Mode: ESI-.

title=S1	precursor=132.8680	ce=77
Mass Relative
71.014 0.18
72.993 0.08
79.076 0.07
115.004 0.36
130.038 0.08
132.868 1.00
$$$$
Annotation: No formula scored well. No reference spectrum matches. The spectrum may be mixed. tR 11.7 min.

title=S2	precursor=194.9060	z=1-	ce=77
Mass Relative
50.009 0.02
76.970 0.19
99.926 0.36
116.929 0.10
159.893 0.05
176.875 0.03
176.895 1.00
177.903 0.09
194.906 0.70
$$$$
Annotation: Reads as inorganic or metal-containing ion. tR 11.7 min.

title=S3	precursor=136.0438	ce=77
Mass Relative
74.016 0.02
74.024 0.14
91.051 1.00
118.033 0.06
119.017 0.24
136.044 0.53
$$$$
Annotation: Best ion formula, uncertain: C4H10NO2S-. tR 11.7 min.

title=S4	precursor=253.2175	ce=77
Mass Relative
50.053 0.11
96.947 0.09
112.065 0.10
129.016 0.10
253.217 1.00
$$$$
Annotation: Best ion formula, uncertain: C16H29O2-. tR 11.7 min.

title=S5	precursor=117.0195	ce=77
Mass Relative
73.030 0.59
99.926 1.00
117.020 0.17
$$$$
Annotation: Ion formula C4H5O4-; adduct and structure open. The spectrum may be mixed. tR 11.8 min.

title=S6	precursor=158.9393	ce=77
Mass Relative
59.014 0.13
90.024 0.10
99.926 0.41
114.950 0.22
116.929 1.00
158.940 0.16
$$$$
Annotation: Reads as inorganic or metal-containing ion. tR 11.8 min.

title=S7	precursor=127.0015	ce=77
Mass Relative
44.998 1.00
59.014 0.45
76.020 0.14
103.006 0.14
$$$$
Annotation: Probably not a sample metabolite as such: salt cluster ion, C3H4O4Na-. A better scan would help confirm this. tR 11.8 min.

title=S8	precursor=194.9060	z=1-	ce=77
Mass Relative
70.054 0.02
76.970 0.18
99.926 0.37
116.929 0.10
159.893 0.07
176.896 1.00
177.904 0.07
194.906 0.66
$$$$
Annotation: Reads as inorganic or metal-containing ion. tR 11.8 min.

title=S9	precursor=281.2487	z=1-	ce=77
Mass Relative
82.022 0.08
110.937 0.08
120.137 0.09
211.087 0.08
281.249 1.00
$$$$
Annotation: Best ion formula, uncertain: C18H33O2-. tR 11.8 min.

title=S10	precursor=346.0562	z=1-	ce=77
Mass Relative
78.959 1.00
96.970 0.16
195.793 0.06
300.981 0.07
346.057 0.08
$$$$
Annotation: [M-H]- of C10H14N5O7P; a weak lead is adenosine 5'-monophosphate, Nc1ncnc2c1ncn2C1OC(COP(=O)(O)O)C(O)C1O or something close to it. tR 11.8 min.
Peak formulas, by exact mass: 78.959 = O3P-; 96.970 = H2O4P-; 346.057 = C10H13N5O7P- precursor
Ranked candidates for C10H14N5O7P [M-H]-: 39% adenosine 5'-monophosphate, Nc1ncnc2c1ncn2C1OC(COP(=O)(O)O)C(O)C1O; 13% 2'-Deoxyguanosine 5'-monophosphate, Nc1nc(O)c2ncn(C3CC(O)C(COP(=O)(O)O)O3)c2n1; 8% Zidovudine monophosphate, Cc1cn(C2CC(N=[N+]=[N-])C(COP(=O)(O)O)O2)c(=O)nc1O; 40% other

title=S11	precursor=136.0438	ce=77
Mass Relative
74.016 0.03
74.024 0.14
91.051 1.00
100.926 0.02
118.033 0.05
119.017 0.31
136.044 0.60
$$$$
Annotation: Best ion formula, uncertain: C4H10NO2S-. tR 11.8 min.

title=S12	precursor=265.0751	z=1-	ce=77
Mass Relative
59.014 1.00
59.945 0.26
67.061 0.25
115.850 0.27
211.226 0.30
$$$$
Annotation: Best ion formula, uncertain: C10H17O6S-. A better scan would help confirm this. Much of the strong signal is not assigned to this ion. tR 11.8 min.

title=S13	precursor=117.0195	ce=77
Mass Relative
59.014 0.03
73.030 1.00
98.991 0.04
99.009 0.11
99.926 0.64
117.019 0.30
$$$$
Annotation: Tentatively Succinic acid, O=C(O)CCC(=O)O (C4H6O4, [M-H]-). The spectrum may be mixed. tR 11.8 min.
Peak formulas, by exact mass: 73.030 = C3H5O2- (CO2 lost); 99.009 = C4H3O3- (H2O lost); 117.019 = C4H5O4- precursor
Ranked candidates for C4H6O4 [M-H]-: 60% Succinic acid, O=C(O)CCC(=O)O; 40% other

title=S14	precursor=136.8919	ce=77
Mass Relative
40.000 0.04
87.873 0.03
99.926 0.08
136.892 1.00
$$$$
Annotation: Reads as inorganic or metal-containing ion. A better scan would help confirm this. The spectrum may be mixed. tR 11.8 min.

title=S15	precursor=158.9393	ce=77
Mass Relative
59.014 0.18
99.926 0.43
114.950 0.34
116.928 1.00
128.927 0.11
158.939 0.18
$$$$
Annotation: Reads as inorganic or metal-containing ion. tR 11.8 min.

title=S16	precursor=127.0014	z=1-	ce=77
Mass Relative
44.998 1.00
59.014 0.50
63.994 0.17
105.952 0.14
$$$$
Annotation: Probably not a sample metabolite as such: salt cluster ion, C3H4O4Na-. A better scan would help confirm this. tR 11.8 min.

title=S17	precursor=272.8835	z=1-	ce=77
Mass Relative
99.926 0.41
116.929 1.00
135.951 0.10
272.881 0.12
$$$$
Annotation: Reads as inorganic or metal-containing ion. A better scan would help confirm this. tR 11.8 min.

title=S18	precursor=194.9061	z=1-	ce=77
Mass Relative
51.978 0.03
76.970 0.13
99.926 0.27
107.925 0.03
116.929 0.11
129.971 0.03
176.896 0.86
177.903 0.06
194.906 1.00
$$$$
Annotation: Reads as inorganic or metal-containing ion. tR 11.8 min.

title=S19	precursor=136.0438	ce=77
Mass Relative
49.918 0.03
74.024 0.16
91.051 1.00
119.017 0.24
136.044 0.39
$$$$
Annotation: Best ion formula, uncertain: C4H10NO2S-. tR 11.8 min.

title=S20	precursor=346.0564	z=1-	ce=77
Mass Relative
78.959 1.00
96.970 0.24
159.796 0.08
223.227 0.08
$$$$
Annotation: [M-H]- of C10H14N5O7P; a weak lead is adenosine 5'-monophosphate, Nc1ncnc2c1ncn2C1OC(COP(=O)(O)O)C(O)C1O or something close to it. tR 11.9 min.
Peak formulas, by exact mass: 78.959 = O3P-; 96.970 = H2O4P-
Ranked candidates for C10H14N5O7P [M-H]-: 37% adenosine 5'-monophosphate, Nc1ncnc2c1ncn2C1OC(COP(=O)(O)O)C(O)C1O; 12% 2'-Deoxyguanosine 5'-monophosphate, Nc1nc(O)c2ncn(C3CC(O)C(COP(=O)(O)O)O3)c2n1; 6% Zidovudine monophosphate, Cc1cn(C2CC(N=[N+]=[N-])C(COP(=O)(O)O)O2)c(=O)nc1O; 3% Alpha-adenosine monophosphate, Nc1ncnc2ncn(C3OC(COP(=O)(O)O)C(O)C3O)c12; 42% other

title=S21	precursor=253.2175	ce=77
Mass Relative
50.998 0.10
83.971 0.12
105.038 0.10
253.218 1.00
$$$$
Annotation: Best ion formula, uncertain: C16H29O2-. tR 11.9 min.

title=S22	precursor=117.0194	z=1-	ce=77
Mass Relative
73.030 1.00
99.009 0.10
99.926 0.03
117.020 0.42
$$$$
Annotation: [M-H]- of C4H6O4; a weak lead is Succinic acid, O=C(O)CCC(=O)O or something close to it. tR 11.9 min.
Peak formulas, by exact mass: 73.030 = C3H5O2- (CO2 lost); 99.009 = C4H3O3- (H2O lost); 117.020 = C4H5O4- precursor
Ranked candidates for C4H6O4 [M-H]-: 44% Succinic acid, O=C(O)CCC(=O)O; 56% other

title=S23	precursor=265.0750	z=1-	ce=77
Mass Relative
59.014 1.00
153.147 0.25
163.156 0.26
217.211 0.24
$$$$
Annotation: Ion formula C10H17O6S-; adduct and structure open. A better scan would help confirm this. tR 11.9 min.
Peak formulas, by exact mass: 59.014 = C2H3O2-

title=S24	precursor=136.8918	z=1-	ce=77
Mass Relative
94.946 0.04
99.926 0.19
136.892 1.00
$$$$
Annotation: Reads as inorganic or metal-containing ion. A better scan would help confirm this. The spectrum may be mixed. tR 11.9 min.

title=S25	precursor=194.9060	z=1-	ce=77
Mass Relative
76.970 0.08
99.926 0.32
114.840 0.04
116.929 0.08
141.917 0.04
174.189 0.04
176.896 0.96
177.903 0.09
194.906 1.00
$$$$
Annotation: Reads as inorganic or metal-containing ion. tR 11.9 min.

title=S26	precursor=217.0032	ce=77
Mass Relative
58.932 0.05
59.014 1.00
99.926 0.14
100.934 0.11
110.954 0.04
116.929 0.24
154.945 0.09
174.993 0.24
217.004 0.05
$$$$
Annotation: Neutral losses: C2H2O to 174.993. Candidate ion formulas, none certain: C4H11O6P2- (29% of fragment height). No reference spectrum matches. tR 11.9 min.

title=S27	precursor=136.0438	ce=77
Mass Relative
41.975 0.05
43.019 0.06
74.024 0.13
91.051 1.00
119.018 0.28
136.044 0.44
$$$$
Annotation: Best ion formula, uncertain: C4H10NO2S-. tR 11.9 min.

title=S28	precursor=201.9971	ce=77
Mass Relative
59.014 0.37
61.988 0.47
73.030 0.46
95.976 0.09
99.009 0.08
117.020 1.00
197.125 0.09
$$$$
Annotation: No formula scored well. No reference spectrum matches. tR 11.9 min.

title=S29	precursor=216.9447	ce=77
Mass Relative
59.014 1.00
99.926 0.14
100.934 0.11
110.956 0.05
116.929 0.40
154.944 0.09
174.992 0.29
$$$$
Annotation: Reads as inorganic or metal-containing ion. The spectrum may be mixed. tR 11.9 min.

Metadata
Organism or sample type: Escherichia coli
Instrument: Thermo Orbitrap Exploris 240
Run details: time: 0 h; material: bacterial cell pellet; dose: 4x MIC; strain: clinical isolate
Title: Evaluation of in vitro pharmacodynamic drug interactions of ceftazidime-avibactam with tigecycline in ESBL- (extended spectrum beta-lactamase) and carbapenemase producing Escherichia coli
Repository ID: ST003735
